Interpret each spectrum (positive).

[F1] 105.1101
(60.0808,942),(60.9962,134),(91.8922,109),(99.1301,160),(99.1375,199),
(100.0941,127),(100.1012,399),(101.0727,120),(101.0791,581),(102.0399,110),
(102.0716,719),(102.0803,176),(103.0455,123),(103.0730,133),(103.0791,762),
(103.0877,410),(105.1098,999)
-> Ion formula probably C5H14NO+. The selected precursor is its M+1 isotope peak. Retention time: 1.1 min.

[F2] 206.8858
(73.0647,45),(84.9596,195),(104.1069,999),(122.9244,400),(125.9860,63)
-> Reads as inorganic or metal-containing ion. A better scan would help confirm this. Retention time: 1.2 min.

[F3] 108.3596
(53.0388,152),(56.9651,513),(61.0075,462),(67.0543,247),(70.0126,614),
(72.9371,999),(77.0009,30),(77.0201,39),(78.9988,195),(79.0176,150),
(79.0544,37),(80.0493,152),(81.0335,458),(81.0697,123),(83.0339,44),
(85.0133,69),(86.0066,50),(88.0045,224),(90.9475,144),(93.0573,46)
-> Unknown. Retention time: 1.2 min.

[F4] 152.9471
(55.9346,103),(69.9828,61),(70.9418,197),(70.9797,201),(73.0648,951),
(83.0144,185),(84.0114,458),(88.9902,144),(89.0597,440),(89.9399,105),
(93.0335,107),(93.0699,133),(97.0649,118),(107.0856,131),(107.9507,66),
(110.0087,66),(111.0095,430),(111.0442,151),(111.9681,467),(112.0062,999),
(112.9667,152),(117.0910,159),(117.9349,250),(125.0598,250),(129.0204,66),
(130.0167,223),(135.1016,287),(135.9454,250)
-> Unassigned. Retention time: 1.2 min.

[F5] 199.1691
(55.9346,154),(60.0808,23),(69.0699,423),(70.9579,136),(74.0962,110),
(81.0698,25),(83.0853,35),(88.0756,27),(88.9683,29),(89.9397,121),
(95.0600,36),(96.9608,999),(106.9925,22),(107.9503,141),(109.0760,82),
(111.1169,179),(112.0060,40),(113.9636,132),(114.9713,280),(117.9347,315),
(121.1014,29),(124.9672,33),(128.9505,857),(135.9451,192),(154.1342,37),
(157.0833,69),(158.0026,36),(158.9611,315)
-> Ion formula probably C12H23O2+. Much of the strong signal is not assigned to this ion. Retention time: 1.2 min.

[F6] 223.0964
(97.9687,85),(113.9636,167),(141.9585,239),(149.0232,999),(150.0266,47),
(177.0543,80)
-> Likely Diethyl phthalate, CCOC(=O)c1ccccc1C(=O)OCC or a close isomer (C12H14O4, [M+H]+). Class: Benzene and substituted derivatives. Retention time: 1.2 min.
Assigned peaks: m/z 149.0232 C8H5O3+ | m/z 177.0543 C10H9O3+
Candidates for C12H14O4 [M+H]+, with the chance of each: 0.48 Diethyl phthalate, CCOC(=O)c1ccccc1C(=O)OCC | 0.52 something else

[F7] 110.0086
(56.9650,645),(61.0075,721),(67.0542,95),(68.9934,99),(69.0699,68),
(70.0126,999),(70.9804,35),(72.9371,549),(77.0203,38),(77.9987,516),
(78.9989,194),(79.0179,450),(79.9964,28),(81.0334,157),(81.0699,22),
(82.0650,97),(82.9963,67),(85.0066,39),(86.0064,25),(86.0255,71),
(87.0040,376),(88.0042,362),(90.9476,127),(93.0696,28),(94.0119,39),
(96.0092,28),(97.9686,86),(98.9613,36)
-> Not annotated. Retention time: 1.2 min.

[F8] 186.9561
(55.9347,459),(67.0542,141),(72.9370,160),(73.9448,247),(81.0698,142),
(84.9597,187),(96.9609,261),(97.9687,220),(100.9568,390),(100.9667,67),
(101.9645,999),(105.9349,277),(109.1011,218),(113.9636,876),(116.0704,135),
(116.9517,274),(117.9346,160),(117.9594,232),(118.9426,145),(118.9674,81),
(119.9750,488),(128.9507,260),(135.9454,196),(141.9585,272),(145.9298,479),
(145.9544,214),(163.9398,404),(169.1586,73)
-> Reads as inorganic or metal-containing ion. Retention time: 1.2 min.

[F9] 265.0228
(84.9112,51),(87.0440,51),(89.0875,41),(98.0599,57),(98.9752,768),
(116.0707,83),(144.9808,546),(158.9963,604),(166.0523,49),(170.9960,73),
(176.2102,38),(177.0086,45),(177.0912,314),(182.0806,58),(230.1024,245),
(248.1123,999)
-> Reads as calcium adduct ion (CaC7H13O8+). Retention time: 1.2 min.

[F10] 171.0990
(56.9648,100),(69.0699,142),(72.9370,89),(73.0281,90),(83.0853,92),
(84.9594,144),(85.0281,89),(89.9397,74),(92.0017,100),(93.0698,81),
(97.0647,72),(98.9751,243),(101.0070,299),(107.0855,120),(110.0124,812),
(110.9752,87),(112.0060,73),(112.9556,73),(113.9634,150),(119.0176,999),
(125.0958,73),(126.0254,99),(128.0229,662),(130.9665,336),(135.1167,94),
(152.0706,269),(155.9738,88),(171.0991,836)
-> Ion formula probably C7H16NaO3+. This ion alone may not settle the call. Much of the strong signal is not assigned to this ion. Retention time: 1.2 min.

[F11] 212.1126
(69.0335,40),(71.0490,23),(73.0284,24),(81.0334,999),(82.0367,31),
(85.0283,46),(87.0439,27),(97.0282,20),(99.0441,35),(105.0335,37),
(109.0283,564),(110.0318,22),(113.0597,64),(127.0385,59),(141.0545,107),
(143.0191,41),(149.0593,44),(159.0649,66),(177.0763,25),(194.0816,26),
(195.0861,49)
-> Tentatively Quebrachitol, COC1C(O)C(O)C(O)C(O)C1O or a related isomer (C7H14O6, [M+NH4]+). Class: Organooxygen compounds. Retention time: 1.3 min.
Assigned peaks: m/z 69.0335 C4H5O+ | m/z 81.0334 C5H5O+ | m/z 85.0283 C4H5O2+ | m/z 109.0283 C6H5O2+ | m/z 113.0597 C6H9O2+ | m/z 127.0385 C6H7O3+ | m/z 141.0545 C7H9O3+ | m/z 159.0649 C7H11O4+ | m/z 195.0861 C7H15O6+
Candidates for C7H14O6 [M+NH4]+, with the chance of each: 0.39 Quebrachitol, COC1C(O)C(O)C(O)C(O)C1O | 0.61 something else

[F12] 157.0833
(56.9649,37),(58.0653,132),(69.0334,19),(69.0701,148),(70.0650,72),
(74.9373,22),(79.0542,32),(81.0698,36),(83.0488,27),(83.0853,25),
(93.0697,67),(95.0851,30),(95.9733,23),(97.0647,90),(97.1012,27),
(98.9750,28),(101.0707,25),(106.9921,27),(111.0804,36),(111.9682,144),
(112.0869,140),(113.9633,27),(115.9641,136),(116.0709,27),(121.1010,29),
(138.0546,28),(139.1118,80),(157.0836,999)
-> By mass alone: 116.0709 C5H10NO2+, 112.0869 C5H10N3+, 101.0707 C4H9N2O+, 83.0488 C5H7O+. Retention time: 1.3 min.

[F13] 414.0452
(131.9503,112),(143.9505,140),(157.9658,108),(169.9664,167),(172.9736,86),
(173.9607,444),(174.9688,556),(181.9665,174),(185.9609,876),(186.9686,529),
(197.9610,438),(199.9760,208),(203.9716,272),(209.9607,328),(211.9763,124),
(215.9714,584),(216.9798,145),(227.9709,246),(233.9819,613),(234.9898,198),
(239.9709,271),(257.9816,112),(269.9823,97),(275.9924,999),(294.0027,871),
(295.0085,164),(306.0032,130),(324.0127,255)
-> Reads as inorganic or metal-containing ion. Retention time: 1.3 min.

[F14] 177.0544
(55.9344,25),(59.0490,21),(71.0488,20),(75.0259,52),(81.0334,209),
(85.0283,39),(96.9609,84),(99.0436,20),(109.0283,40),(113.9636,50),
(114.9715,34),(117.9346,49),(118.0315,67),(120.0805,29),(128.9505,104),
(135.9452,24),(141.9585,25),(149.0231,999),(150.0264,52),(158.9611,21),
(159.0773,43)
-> Likely Monoethyl phthalate, CCOC(=O)c1ccccc1C(=O)O or a close isomer (C10H10O4, [M+H-H2O]+). Retention time: 1.3 min.
Assigned peaks: m/z 81.0334 C5H5O+ | m/z 109.0283 C6H5O2+ | m/z 149.0231 C8H5O3+
Candidates for C10H10O4 [M+H-H2O]+, with the chance of each: 0.50 Monoethyl phthalate, CCOC(=O)c1ccccc1C(=O)O | 0.50 something else

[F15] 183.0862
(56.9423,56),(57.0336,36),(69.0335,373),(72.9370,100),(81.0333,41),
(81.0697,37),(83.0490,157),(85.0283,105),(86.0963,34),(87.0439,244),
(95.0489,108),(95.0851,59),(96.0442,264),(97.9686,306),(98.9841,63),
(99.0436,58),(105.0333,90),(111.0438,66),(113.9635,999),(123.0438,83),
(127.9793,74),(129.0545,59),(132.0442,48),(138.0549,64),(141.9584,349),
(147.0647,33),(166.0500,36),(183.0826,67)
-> Ion formula C6H15O6+; adduct and structure open. Much of the strong signal is not assigned to this ion. Retention time: 1.3 min.

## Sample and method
Listed for the study as a whole: Aspergillaceae sp., Meruliaceae sp.
Acquired on: Q Exactive Plus
Extract: 50/50 methanol/water
Material: unwetted wood shavings
Title: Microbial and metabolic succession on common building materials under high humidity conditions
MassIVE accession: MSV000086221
